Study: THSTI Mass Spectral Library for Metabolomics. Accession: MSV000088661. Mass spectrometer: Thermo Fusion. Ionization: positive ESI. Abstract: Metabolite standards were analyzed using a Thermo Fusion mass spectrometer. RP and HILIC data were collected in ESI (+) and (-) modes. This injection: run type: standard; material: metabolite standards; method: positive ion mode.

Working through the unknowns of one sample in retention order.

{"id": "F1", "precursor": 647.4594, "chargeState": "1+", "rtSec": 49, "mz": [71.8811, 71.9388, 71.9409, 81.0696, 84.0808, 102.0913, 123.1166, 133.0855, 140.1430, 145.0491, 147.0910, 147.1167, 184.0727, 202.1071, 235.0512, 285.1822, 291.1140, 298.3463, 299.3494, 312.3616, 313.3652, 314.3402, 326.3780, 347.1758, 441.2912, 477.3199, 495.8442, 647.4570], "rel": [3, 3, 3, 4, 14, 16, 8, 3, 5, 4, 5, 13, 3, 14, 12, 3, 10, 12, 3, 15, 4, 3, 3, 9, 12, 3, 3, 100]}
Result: By mass alone: 147.1167 C11H15+, 140.1430 C9H18N+, 133.0855 C6H13O3+, 123.1166 C9H15+, 102.0913 C5H12NO+, 84.0808 C5H10N+, 81.0696 C6H9+. Often a marker: 133.0855 (polyethylene glycol unit), 84.0808 (lysine or pipecolate immonium); isomers are possible.

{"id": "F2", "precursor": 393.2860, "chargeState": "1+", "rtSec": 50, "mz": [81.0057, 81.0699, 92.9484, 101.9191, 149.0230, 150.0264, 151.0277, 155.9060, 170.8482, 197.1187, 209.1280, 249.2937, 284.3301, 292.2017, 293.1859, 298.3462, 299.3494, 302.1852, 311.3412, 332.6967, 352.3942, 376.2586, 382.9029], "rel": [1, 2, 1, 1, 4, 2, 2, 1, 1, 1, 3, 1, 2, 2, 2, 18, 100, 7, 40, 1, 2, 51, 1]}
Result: Best ion formula, uncertain: C21H37N4O3+.

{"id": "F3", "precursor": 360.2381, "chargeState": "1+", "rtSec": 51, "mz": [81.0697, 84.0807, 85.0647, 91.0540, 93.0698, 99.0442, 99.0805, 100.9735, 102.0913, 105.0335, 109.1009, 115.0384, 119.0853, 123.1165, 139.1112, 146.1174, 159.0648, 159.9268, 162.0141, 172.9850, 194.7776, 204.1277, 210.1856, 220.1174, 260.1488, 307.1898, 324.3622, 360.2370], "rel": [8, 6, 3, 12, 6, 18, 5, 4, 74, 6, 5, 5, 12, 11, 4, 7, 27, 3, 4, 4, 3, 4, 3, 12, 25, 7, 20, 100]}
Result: Best ion formula, uncertain: C18H34NO6+.
Annotated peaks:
- 81.0697: C6H9+
- 84.0807: C5H10N+
- 85.0647: C5H9O+
- 91.0540: C7H7+
- 93.0698: C7H9+
- 99.0442: C5H7O2+
- 99.0805: C6H11O+
- 102.0913: C5H12NO+
- 105.0335: C7H5O+
- 109.1009: C8H13+
- 115.0384: C5H7O3+
- 119.0853: C9H11+
- 123.1165: C9H15+
- 139.1112: C9H15O+
- 146.1174: C7H16NO2+
- 159.0648: C7H11O4+
- 210.1856: C13H24NO+
- 220.1174: C9H18NO5+
- 260.1488: C12H22NO5+
- 307.1898: C18H27O4+ (loss of 2 H2O + NH3)
- 360.2370: C18H34NO6+ (precursor)

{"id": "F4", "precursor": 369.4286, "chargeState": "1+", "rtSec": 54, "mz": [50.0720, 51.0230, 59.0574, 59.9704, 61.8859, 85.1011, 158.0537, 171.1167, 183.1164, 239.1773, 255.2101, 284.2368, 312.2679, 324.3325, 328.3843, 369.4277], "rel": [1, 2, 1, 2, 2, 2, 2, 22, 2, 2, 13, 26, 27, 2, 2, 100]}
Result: By mass alone: 85.1011 C6H13+, 51.0230 C4H3+.

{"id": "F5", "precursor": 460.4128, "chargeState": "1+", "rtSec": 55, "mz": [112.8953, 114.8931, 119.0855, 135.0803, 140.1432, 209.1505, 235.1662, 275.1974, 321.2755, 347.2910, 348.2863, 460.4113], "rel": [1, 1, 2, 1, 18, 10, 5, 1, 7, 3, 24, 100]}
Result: By mass alone: 140.1432 C9H18N+, 119.0855 C9H11+.

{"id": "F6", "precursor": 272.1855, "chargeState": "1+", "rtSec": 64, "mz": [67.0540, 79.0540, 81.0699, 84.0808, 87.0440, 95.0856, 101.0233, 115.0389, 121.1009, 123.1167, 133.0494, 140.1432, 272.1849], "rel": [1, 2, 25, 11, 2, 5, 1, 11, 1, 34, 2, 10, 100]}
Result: Tentatively COC(=O)CCC(=O)OC1CC(C)(C)NC(C)(C)C1 or a related isomer (C14H25NO4, [M+H]+).
Structure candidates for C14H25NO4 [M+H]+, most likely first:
- COC(=O)CCC(=O)OC1CC(C)(C)NC(C)(C)C1 (0.38)
- CC1(C)CC(OC(=O)CCCC(=O)O)CC(C)(C)N1 (0.37)
- not listed (0.25)
Annotated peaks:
- 79.0540: C6H7+
- 81.0699: C6H9+
- 84.0808: C5H10N+
- 87.0440: C4H7O2+
- 95.0856: C7H11+
- 115.0389: C5H7O3+
- 123.1167: C9H15+
- 133.0494: C5H9O4+
- 140.1432: C9H18N+
- 272.1849: C14H26NO4+ (precursor)

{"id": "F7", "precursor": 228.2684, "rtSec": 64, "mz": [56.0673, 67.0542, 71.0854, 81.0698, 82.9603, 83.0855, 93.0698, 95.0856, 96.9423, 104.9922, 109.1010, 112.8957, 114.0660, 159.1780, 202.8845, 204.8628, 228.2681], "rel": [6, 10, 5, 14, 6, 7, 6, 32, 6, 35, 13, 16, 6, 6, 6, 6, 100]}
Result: Best ion formula, uncertain: C15H34N+. The call may need more than this one scan.

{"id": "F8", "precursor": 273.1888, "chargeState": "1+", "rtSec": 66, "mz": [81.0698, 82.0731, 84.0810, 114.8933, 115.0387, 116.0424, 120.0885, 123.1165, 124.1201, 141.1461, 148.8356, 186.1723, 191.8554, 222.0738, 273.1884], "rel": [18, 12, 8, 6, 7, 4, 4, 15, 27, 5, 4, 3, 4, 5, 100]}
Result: The ion is C14H26NO4+. What was isolated is the M+1 isotope of that ion.

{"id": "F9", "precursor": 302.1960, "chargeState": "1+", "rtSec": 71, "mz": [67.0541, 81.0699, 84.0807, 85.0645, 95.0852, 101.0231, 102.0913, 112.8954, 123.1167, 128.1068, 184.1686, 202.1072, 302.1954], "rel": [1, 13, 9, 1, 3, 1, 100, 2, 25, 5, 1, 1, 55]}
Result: [M+H]+ of C15H27NO5; best candidate, uncertain: CC1(C)CC(OC(=O)CCC(=O)O)CC(C)(C)N1CCO.
Structure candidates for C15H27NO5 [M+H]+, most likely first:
- CC1(C)CC(OC(=O)CCC(=O)O)CC(C)(C)N1CCO (0.65)
- CC1(C)CC(O)CC(C)(C)N1CCOC(=O)CCC(=O)O (0.05)
- CCON1C(C)(C)CC(OC(=O)CCC(=O)O)CC1(C)C (0.04)
- CC(O)N1C(C)(C)CC(OC(=O)CCC(=O)O)CC1(C)C (0.03)
- not listed (0.23)
Annotated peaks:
- 81.0699: C6H9+
- 84.0807: C5H10N+
- 102.0913: C5H12NO+
- 123.1167: C9H15+
- 128.1068: C7H14NO+
- 302.1954: C15H28NO5+ (precursor)

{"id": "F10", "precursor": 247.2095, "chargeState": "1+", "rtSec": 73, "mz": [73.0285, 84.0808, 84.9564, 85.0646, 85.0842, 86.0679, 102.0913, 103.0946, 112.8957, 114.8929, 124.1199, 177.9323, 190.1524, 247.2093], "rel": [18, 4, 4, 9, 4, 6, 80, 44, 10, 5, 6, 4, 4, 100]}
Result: Likely formula C13H27NO3 ([M+H]+, ion C13H28NO3+). What was isolated is the M+1 isotope of that ion.

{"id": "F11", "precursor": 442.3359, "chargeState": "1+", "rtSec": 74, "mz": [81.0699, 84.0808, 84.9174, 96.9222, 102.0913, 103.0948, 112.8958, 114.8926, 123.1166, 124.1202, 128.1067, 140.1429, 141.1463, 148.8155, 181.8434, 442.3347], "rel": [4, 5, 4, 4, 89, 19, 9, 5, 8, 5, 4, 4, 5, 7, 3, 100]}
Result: By mass alone: 128.1067 C7H14NO+, 123.1166 C9H15+, 102.0913 C5H12NO+, 84.0808 C5H10N+. Formula candidates: C25H48NO3S+ (score 0.15, explains 43%).

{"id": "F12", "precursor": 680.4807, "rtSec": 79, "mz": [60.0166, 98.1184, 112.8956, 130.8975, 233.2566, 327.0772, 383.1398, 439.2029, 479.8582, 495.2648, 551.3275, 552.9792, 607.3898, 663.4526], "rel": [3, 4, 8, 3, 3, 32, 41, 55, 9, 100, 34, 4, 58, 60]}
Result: [M+NH4]+ of C42H63O4P, probably Tris(2,4-di-tert-butylphenyl)phosphate, CC(C)(C)c1ccc(OP(=O)(Oc2ccc(C(C)(C)C)cc2C(C)(C)C)Oc2ccc(C(C)(C)C)cc2C(C)(C)C)c(C(C)(C)C)c1. Likely class: Organic phosphoric acids and derivatives.
Structure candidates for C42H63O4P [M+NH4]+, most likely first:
- Tris(2,4-di-tert-butylphenyl)phosphate, CC(C)(C)c1ccc(OP(=O)(Oc2ccc(C(C)(C)C)cc2C(C)(C)C)Oc2ccc(C(C)(C)C)cc2C(C)(C)C)c(C(C)(C)C)c1 (0.83)
- not listed (0.17)
Annotated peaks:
- 327.0772: C18H16O4P+
- 383.1398: C22H24O4P+
- 439.2029: C26H32O4P+
- 495.2648: C30H40O4P+
- 551.3275: C34H48O4P+
- 607.3898: C38H56O4P+ (loss of C4H11N)
- 663.4526: C42H64O4P+ (loss of NH3)

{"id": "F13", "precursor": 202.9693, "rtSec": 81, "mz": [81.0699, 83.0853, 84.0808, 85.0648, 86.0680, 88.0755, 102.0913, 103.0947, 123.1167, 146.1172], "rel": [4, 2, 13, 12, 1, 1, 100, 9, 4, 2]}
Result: No confident match or formula.

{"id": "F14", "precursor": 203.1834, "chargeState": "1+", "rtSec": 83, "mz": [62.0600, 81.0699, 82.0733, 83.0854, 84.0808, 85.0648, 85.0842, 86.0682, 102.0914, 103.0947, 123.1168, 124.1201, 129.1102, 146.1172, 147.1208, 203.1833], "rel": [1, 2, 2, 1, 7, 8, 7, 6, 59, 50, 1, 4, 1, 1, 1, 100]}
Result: The ion is C11H24NO2+. Likely class: Piperidines. What was isolated is the M+1 isotope of that ion.

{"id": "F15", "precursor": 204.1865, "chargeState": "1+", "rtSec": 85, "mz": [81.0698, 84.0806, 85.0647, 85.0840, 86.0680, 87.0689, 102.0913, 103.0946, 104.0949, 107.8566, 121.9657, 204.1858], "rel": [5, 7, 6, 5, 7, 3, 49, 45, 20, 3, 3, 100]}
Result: Best ion formula, uncertain: C11H24NO2+. What was isolated is the M+2 isotope of that ion.

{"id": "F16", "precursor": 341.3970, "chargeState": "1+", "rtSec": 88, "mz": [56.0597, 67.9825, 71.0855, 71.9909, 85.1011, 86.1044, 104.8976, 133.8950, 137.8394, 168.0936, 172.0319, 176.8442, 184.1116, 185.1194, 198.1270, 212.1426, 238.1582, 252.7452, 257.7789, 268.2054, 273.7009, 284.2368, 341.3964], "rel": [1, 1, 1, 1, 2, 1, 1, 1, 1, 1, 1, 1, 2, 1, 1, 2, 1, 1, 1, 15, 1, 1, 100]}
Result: By mass alone: 85.1011 C6H13+, 71.0855 C5H11+.

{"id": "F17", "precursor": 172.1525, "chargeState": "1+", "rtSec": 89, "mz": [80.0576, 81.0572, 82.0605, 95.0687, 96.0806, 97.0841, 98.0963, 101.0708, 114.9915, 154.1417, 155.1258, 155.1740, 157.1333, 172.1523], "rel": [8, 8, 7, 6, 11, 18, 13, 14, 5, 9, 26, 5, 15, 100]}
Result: The ion is C9H19N2O+. What was isolated is the M+1 isotope of that ion.

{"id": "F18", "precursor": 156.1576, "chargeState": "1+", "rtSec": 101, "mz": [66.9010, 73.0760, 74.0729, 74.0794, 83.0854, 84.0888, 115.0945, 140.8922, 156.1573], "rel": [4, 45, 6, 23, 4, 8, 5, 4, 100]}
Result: The ion is C9H19N2+. What was isolated is the M+1 isotope of that ion.

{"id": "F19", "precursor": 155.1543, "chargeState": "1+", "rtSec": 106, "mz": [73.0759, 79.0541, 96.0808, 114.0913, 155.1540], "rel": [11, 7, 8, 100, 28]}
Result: The ion is C9H19N2+. A better scan would help confirm this. Much of the strong signal is not assigned to this ion.
